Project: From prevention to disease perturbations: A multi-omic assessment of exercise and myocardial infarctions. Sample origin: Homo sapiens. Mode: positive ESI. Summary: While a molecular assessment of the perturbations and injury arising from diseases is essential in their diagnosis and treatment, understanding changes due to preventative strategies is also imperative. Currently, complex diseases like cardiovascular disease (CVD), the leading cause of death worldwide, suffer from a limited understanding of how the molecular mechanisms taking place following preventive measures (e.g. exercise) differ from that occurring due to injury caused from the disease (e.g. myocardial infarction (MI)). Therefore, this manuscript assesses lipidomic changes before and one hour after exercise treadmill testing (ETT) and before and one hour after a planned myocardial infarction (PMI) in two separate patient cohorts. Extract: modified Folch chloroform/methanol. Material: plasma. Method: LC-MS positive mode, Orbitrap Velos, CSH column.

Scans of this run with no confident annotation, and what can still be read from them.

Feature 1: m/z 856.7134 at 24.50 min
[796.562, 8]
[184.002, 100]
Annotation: Ion formula probably C50H99NO7P+. This scan alone may not settle the call.

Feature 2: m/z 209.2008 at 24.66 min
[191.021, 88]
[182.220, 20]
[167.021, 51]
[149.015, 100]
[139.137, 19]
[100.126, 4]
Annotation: The ion is C13H25N2+. This scan alone may not settle the call. Much of the strong signal is not assigned to this ion.

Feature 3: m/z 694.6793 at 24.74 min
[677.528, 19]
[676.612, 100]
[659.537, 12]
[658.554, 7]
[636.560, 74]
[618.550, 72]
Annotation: Likely inorganic or metal-containing ion. Confidence 0.65.

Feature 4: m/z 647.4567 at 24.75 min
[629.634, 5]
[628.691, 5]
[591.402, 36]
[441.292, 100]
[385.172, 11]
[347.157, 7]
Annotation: [M+H]+ of C42H63O3P; best candidate, uncertain: Irgafos 168, CC(C)(C)c1ccc(OP(Oc2ccc(C(C)(C)C)cc2C(C)(C)C)Oc2ccc(C(C)(C)C)cc2C(C)(C)C)c(C(C)(C)C)c1. Confidence 0.70.
Structure candidates for C42H63O3P [M+H]+, most likely first: 0.70 Irgafos 168, CC(C)(C)c1ccc(OP(Oc2ccc(C(C)(C)C)cc2C(C)(C)C)Oc2ccc(C(C)(C)C)cc2C(C)(C)C)c(C(C)(C)C)c1; 0.04 tris(2,5-dibutylphenyl) phosphite, CCCCc1ccc(CCCC)c(OP(Oc2cc(CCCC)ccc2CCCC)Oc2cc(CCCC)ccc2CCCC)c1; 0.26 none of these

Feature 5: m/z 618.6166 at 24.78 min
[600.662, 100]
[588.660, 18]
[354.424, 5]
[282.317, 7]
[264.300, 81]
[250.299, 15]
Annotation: The ion is C41H80NO2+. This scan alone may not settle the call. Much of the strong signal is not assigned to this ion.

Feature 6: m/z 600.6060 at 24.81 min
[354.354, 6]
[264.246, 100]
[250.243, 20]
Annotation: Tentatively the lipid Cer 41:1;O2 (C41H81NO3, [M+H-2H2O]+). This ion alone may not settle the call. Confidence 0.56.

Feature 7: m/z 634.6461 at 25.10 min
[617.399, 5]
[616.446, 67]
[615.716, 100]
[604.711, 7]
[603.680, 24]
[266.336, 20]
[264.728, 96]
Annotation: Likely inorganic or metal-containing ion. Confidence 0.65.

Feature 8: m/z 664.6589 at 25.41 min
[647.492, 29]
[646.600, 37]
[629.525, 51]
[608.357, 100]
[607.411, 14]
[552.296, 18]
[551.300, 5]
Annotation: Ion formula probably C43H86NO3+. This scan alone may not settle the call. Much of the strong signal is not assigned to this ion.

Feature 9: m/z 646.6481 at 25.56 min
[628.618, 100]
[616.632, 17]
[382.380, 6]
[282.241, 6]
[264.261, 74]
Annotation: Ion formula probably C43H84NO2+.

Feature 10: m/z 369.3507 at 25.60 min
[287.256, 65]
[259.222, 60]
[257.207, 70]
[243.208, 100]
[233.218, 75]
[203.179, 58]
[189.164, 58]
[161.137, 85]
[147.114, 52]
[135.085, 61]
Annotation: Ion formula probably C27H45+. This scan alone may not settle the call. Much of the strong signal is not assigned to this ion.

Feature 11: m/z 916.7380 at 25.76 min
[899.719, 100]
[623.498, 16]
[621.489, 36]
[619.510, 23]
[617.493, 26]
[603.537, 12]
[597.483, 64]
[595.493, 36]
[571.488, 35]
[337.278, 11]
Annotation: Fragment formulas: 621.489 C41H65O4+, 619.510 C42H67O3+, 617.493 C42H65O3+, 595.493 C36H67O6+, 571.488 C41H63O+. Ion formula probably C59H98NO6+.

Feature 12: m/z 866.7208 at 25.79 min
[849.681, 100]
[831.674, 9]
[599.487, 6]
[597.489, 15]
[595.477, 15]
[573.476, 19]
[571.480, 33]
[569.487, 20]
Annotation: Ion formula probably C55H96NO6+.

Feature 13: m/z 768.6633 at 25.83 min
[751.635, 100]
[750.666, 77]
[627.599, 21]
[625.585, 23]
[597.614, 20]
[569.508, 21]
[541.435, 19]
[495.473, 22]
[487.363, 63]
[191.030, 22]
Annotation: Ion formula probably C53H86NO2+. This scan alone may not settle the call.

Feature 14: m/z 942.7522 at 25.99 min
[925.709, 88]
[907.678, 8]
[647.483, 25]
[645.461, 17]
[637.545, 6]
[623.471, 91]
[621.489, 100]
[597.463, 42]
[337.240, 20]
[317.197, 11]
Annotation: Assigned ions: 621.489 C41H65O4+, 597.463 C42H61O2+. Ion formula probably C61H100NO6+. Likely class: Glycerolipids. Confidence 0.89.

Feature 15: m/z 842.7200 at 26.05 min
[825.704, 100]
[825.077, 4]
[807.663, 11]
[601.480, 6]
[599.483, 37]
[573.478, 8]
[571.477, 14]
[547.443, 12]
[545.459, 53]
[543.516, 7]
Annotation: The ion is C53H96NO6+.

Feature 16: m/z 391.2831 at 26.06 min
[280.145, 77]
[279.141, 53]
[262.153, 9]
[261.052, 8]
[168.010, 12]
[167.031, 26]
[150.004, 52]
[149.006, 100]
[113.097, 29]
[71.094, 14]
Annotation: The ion is C24H39O4+. This scan alone may not settle the call. Much of the strong signal is not assigned to this ion.

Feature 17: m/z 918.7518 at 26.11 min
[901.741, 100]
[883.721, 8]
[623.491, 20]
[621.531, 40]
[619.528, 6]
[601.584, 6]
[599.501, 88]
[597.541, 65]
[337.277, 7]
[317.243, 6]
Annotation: Fragments: 619.528 C39H71O5+, 599.501 C39H67O4+. The ion is C59H100NO6+.

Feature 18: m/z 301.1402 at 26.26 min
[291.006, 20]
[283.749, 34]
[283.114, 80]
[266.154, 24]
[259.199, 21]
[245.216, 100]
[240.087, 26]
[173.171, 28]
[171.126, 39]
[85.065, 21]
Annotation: Ion formula probably C16H22NaO4+. This scan alone may not settle the call.

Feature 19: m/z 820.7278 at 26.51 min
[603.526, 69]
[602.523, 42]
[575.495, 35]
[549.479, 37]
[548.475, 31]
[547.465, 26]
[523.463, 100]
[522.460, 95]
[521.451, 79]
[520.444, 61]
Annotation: Ion formula probably C51H96NO6+. What was isolated is the M+2 isotope of that ion.

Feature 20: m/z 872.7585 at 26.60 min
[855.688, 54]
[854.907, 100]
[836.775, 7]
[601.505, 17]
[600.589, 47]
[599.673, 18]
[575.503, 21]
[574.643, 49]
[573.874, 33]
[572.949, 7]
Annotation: Ion formula probably C55H100NO6+. What was isolated is the M+2 isotope of that ion.

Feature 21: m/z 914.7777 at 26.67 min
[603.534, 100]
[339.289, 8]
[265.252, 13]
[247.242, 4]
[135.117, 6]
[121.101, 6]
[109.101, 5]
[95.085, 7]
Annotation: Fragments: 603.534 C39H71O4+, 339.289 C21H39O3+, 265.252 C18H33O+, 95.085 C7H11+. Ion formula probably C57H104NO7+.

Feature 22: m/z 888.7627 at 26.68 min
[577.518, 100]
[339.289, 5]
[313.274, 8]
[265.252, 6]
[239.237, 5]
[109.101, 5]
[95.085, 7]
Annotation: Fragments: 577.518 C37H69O4+, 313.274 C19H37O3+, 265.252 C18H33O+, 95.085 C7H11+. Ion formula probably C55H102NO7+.

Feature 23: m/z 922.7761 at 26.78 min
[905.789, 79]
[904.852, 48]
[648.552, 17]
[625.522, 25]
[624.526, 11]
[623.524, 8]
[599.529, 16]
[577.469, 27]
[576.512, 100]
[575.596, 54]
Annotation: The ion is C59H102NO6+. What was isolated is the M+2 isotope of that ion.

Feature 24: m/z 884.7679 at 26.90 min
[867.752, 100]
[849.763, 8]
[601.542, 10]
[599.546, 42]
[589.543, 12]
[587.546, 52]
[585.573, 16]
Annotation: Ion formula probably C56H102NO6+. This scan alone may not settle the call.

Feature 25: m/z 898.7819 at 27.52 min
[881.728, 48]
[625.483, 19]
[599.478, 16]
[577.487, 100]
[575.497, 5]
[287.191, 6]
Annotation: Ion formula probably C57H104NO6+.

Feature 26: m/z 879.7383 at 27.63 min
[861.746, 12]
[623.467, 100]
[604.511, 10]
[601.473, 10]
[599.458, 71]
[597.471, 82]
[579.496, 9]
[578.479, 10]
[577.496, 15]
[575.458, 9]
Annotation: The ion is C55H100NaO6+. This scan alone may not settle the call.

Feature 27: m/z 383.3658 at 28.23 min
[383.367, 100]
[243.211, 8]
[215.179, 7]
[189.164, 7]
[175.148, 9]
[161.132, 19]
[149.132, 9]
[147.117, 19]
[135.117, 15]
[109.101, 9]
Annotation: Assigned ions: 161.132 C12H17+, 147.117 C11H15+. The ion is C28H47+. Likely class: Steroids and steroid derivatives. Confidence 1.00.
Structure candidates, most likely first: 0.30 Campesterol, CC(C)C(C)CCC(C)C1CCC2C3CC=C4CC(O)CCC4(C)C3CCC12C as [M+H-H2O]+; 0.04 6alpha-hydroxycampestanol, CC(C)C(C)CCC(C)C1CCC2C3CC(O)C4CC(O)CCC4(C)C3CCC12C as [M+H-2H2O]+; 0.66 none of these

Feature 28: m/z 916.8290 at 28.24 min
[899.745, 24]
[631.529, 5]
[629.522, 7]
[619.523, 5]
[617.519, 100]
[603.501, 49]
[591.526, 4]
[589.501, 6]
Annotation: The ion is C58H110NO6+. This scan alone may not settle the call.

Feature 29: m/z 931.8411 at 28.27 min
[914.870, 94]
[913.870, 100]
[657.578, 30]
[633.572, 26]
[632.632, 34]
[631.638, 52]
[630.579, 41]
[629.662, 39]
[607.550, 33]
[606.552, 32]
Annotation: Ion formula probably C58H111N2O6+. This ion alone may not settle the call.

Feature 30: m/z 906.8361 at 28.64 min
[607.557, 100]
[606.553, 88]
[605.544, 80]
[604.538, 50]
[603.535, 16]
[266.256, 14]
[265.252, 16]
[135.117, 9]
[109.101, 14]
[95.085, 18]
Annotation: Ion formula probably C57H110NO6+. What was isolated is the M+2 isotope of that ion.
